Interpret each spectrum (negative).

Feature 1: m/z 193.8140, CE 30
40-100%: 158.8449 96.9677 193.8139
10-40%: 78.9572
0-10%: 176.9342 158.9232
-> Reads as inorganic or metal-containing ion. RT 1.2 min.

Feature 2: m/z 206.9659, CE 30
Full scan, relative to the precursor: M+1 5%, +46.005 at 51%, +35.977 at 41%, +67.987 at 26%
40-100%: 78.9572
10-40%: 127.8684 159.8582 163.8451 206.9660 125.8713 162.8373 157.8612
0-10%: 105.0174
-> Reads as inorganic or metal-containing ion. RT 1.2 min.

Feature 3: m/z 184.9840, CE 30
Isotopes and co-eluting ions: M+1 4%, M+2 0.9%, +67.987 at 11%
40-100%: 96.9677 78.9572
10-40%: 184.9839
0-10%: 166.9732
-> Reads as inorganic or metal-containing ion. This scan alone may not settle the call. RT 1.2 min.

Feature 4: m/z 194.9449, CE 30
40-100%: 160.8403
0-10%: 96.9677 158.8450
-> Reads as inorganic or metal-containing ion. RT 1.2 min.

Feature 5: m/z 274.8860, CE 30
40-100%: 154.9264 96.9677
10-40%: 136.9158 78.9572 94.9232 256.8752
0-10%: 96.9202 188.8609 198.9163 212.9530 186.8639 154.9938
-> Reads as inorganic or metal-containing ion. RT 1.2 min.

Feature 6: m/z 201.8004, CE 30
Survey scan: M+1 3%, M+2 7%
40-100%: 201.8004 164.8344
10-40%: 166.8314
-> Reads as inorganic or metal-containing ion. This scan alone may not settle the call. RT 1.2 min.

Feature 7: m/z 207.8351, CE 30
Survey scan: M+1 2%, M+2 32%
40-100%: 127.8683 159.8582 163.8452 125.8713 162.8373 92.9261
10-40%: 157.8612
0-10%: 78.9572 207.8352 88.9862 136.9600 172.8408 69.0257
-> Reads as inorganic or metal-containing ion. RT 1.2 min.

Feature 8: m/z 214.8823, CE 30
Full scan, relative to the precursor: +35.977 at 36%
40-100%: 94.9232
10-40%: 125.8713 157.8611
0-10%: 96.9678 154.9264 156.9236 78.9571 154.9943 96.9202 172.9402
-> Reads as inorganic or metal-containing ion. RT 1.2 min.

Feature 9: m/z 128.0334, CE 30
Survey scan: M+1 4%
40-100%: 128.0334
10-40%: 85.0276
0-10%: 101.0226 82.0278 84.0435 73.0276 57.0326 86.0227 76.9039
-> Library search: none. Formula: undetermined. Mass differences fit HCN to 101.0226, HNCO to 85.0276, CH2O2 to 82.0278. RT 1.3 min.

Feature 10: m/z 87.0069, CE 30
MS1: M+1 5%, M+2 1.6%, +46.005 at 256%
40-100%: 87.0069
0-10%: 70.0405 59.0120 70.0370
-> Reads as inorganic or metal-containing ion. This scan alone may not settle the call. RT 1.3 min.

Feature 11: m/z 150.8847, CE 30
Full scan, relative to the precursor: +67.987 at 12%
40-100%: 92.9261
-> Reads as inorganic or metal-containing ion. RT 1.3 min.

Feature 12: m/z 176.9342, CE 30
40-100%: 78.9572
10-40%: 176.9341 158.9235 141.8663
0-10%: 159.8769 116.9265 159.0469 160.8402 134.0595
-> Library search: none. Formula: undetermined. Mass differences fit H2O to 158.9235, H3PO4 to 78.9572. RT 1.3 min.

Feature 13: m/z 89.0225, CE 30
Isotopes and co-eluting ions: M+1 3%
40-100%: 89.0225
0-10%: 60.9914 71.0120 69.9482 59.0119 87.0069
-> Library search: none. Formula: undetermined. Mass differences fit H2O to 71.0120, C2H4 to 60.9914, CH2O to 59.0119. RT 1.3 min.

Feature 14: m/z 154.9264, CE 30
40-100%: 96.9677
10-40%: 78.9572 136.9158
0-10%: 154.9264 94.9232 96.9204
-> Reads as inorganic or metal-containing ion. RT 1.3 min.

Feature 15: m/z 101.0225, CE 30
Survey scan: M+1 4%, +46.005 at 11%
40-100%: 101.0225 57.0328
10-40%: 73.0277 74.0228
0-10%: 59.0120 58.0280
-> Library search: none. Formula: undetermined. Mass differences fit CO to 73.0277, C2H2O to 59.0120, CO2 to 57.0328. RT 1.3 min.

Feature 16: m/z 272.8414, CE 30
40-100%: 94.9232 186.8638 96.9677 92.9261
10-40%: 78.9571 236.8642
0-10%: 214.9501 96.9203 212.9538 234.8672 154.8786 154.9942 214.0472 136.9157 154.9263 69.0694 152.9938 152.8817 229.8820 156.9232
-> Reads as inorganic or metal-containing ion. RT 1.3 min.

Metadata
Source: Homo sapiens
This injection: genotype: wild type (negative control shRNA); material: colorectal cancer cells; time: 72 h pyruvate deprivation; treatment: nicotinamide 10 mM for 6 h, then pyruvate deprivation; strain: RKO; method: negative mode, HSS T3 reversed phase
Project: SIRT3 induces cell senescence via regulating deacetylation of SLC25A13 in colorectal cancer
